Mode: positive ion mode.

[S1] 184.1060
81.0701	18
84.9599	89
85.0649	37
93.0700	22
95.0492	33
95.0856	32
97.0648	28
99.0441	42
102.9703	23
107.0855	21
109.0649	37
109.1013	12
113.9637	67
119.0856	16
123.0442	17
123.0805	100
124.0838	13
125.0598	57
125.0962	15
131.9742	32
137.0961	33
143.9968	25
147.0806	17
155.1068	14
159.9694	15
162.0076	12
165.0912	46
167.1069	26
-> Low-mass fragments fit 85.0649 C5H9O+. tR 1.2 min.

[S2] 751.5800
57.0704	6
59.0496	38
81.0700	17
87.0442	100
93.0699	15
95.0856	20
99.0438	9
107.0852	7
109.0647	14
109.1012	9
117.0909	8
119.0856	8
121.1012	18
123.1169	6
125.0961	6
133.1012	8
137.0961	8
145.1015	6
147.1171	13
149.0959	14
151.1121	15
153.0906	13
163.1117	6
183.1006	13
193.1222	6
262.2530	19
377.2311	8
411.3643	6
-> Low-mass fragments fit 151.1121 C10H15O+, 147.1171 C11H15+, 145.1015 C11H13+, 123.1169 C9H15+, 119.0856 C9H11+, 109.1012 C8H13+, 107.0852 C8H11+, 95.0856 C7H11+, 93.0699 C7H9+, 87.0442 C4H7O2+, 81.0700 C6H9+, 59.0496 C3H7O+, 57.0704 C4H9+. tR 7.3 min.

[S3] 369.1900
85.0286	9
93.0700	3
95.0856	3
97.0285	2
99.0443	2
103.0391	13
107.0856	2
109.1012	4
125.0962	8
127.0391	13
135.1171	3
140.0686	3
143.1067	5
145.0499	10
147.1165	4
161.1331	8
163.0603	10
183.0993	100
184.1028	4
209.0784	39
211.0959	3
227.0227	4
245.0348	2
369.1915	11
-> Low-mass fragments fit 161.1331 C12H17+, 127.0391 C6H7O3+, 103.0391 C4H7O3+, 85.0286 C4H5O2+. tR 0.9 min.

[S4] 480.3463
55.0548	5	C4H7+
60.0813	7	C3H10N+
67.0546	6	C5H7+
69.0703	6	C5H9+
81.0701	10	C6H9+
83.0857	7	C6H11+
86.0966	44	C5H12N+
93.0700	6	C7H9+
95.0856	12	C7H11+
97.1013	9	C7H13+
99.0442	4	C5H7O2+
104.1071	100	C5H14NO+
107.0856	7	C8H11+
109.0649	4
109.1013	7	C8H13+
119.0855	4	C9H11+
121.1013	6
123.0805	4
124.9999	27	C2H6O4P+
125.0961	10
133.1013	4
135.1169	4
147.1166	4
181.0262	20	C5H10O5P+
184.0735	33	C5H15NO4P+
240.0996	12	C8H19NO5P+
339.2896	8	C21H39O3+
480.3457	62	C24H51NO6P+ (precursor)
-> Ion formula probably C24H51NO6P+. This scan alone may not settle the call. tR 5.2 min.

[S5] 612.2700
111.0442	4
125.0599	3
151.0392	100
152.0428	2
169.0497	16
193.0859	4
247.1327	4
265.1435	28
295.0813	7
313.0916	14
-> Tentative formulas, best first: C35H38N3O7+ 0.10. tR 3.0 min.

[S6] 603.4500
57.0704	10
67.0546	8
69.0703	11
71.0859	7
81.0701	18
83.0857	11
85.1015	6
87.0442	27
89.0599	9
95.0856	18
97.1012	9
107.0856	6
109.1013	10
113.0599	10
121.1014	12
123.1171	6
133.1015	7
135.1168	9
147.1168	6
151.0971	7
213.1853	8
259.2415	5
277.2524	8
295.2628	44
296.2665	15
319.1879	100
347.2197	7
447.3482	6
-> Low-mass fragments fit 147.1168 C11H15+, 135.1168 C10H15+, 123.1171 C9H15+, 113.0599 C6H9O2+, 109.1013 C8H13+, 107.0856 C8H11+, 97.1012 C7H13+, 95.0856 C7H11+, 89.0599 C4H9O2+, 87.0442 C4H7O2+, 85.1015 C6H13+, 83.0857 C6H11+, 81.0701 C6H9+, 71.0859 C5H11+, 69.0703 C5H9+, 67.0546 C5H7+, 57.0704 C4H9+. Tentative formulas, best first: C32H64N2O6P+ 0.13. tR 6.7 min.

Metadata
Species: Homo sapiens
Mass spectrometer: Q Exactive
Clinical group: healthy
Method: C18 positive ESI, Q Exactive
Extract: ethanol-water (9:1)
Material: vagina
Project: Amerindians UrbanizationGradient
